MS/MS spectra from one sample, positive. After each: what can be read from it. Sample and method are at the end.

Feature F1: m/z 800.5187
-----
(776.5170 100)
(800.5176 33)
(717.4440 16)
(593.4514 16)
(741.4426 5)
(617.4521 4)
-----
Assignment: Ion formula probably C44H76NNaO8P+. A better scan would help confirm this. Eluted at 5.6 min.

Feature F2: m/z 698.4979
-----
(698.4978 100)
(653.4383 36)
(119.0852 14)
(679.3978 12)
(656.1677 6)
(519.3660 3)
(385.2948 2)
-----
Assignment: Mass differences fit C2H7N to 653.4383. By mass alone: 119.0852 C9H11+. Eluted at 5.4 min.

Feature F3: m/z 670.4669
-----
(653.4400 100) = C40H61O7+
(670.4659 54) = C40H64NO7+ precursor
(119.0852 42) = C9H11+
(621.3426 8)
(469.3640 7)
(651.3793 6)
(666.3710 5)
(519.3674 5) = C31H51O6+
(621.3032 5)
-----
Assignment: Ion C40H64NO7+, likely [M+NH4]+ of C40H60O7; structure open. Estimated probability 0.77. Eluted at 5.5 min.
Ranked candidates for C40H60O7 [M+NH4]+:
0.30 CCCCCCCCCCCCCCCCCC(=O)OCC(O)C1OC(c2ccc(C)cc2)OC2COC(c3ccc(C)cc3)OC21
0.03 CCCCCCCCCCCCCCCCCC(=O)OCC(O)C1OC(c2ccc(C)c(C)c2)OC2COC(c3ccccc3)OC21 (in silico)
0.03 CCCCCCCCCCCCCCCC(=O)OCC(O)C1OC(c2ccc(CC)cc2)OC2COC(c3ccc(CC)cc3)OC21 (in silico)
0.64 something else

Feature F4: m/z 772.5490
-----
(772.5466 100) = C42H79NO9P+ precursor
(754.5370 66) = C42H77NO8P+
(184.0725 30) = C5H15NO4P+
(704.5678 5)
-----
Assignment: A weak lead: PC 34:3;O, C42H78NO9P, [M+H]+. A better scan would help confirm this. Estimated probability 0.66. Eluted at 5.4 min.

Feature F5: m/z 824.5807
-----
(824.5740 100) = C46H83NO9P+ precursor
(772.5463 65) = C42H79NO9P+
(184.0720 22) = C5H15NO4P+
(806.5648 16) = C46H81NO8P+
(754.5360 14) = C42H77NO8P+
(765.4438 4)
(641.4503 4) = C36H66O7P+
(765.4905 3)
-----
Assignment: Ion C46H83NO9P+, likely [M+H]+ of C46H82NO9P; structure open. Estimated probability 0.82. Eluted at 5.4 min.

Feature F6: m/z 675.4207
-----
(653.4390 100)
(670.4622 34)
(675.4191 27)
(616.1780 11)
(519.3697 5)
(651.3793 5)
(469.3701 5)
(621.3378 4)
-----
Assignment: Ion formula probably C40H60NaO7+. Another ion of the same compound would help confirm this. Some main peaks are unassigned, so the spectrum may be mixed. Eluted at 5.5 min.

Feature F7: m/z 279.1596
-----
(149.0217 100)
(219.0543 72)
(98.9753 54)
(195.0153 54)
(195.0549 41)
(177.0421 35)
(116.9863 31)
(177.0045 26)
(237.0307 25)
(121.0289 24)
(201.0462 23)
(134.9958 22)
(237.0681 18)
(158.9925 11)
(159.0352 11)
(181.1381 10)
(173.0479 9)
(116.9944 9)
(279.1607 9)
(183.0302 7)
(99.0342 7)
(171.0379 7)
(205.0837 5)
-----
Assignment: Composition C16H23O4+; not identified further. Some main peaks are unassigned, so the spectrum may be mixed. Eluted at 5.3 min.

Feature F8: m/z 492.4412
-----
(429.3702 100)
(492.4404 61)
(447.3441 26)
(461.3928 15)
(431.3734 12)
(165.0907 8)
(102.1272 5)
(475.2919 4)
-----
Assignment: Candidate ion formulas, none certain: C31H58NO3+ (46% of fragment height). Under C31H58NO3+: fragments: 429.3702 C29H49O2+, 165.0907 C10H13O2+, 102.1272 C6H16N+. Eluted at 5.5 min.

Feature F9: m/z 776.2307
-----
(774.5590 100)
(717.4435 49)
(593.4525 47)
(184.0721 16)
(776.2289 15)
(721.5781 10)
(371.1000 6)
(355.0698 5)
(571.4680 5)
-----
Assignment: Likely siloxane background ion. A better scan would help confirm this. Estimated probability 0.93. Eluted at 5.6 min.

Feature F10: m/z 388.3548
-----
(340.3570 100) = C22H46NO+
(388.3549 90) = C24H47NNaO+ precursor
(362.3345 17)
(371.3211 8)
(129.0540 4)
-----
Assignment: A weak lead: FA 24:1 amide, C24H47NO, [M+Na]+. Another ion of the same compound would help confirm this. Estimated probability 0.57. Eluted at 5.5 min.

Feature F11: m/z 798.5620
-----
(754.5361 100) = C42H77NO8P+
(798.5615 45) = C44H81NO9P+ precursor
(184.0728 24) = C5H15NO4P+
(391.2834 7) = C24H39O4+
-----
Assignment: A weak lead: PC 36:4;O, C44H80NO9P, [M+H]+. Estimated probability 0.61. Eluted at 5.6 min.

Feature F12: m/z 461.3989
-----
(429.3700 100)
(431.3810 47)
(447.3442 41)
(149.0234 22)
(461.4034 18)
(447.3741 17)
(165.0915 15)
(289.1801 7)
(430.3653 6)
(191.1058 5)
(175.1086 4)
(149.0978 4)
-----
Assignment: Composition C30H53O3+; not identified further. A better scan would help confirm this. Eluted at 5.5 min.

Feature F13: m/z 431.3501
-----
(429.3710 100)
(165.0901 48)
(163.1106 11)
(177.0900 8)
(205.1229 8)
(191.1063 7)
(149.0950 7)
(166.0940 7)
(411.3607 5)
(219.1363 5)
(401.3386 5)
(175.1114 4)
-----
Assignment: Ion formula probably C28H47O3+. A better scan would help confirm this. Eluted at 5.5 min.

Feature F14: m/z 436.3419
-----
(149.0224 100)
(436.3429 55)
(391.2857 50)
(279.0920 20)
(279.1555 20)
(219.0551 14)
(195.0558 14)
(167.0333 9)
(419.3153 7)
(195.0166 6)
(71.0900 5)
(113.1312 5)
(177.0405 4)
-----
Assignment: Composition C26H46NO4+; not identified further. A better scan would help confirm this. Eluted at 5.3 min.

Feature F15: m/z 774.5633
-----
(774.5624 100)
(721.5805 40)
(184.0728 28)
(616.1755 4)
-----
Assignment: Composition C42H81NO9P+; not identified further. A better scan would help confirm this. Eluted at 5.6 min.

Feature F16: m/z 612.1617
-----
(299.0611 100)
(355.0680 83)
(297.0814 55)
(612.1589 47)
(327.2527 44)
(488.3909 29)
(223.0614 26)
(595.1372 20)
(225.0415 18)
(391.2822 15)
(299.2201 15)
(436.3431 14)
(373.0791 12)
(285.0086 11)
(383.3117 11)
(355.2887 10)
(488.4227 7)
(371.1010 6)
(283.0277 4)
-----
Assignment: Likely siloxane background ion. Estimated probability 0.95. Eluted at 5.3 min.

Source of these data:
Sample origin: Mus musculus
Material: plasma
Time: 10 months
Treatment: maternal Western diet plus BPA
Data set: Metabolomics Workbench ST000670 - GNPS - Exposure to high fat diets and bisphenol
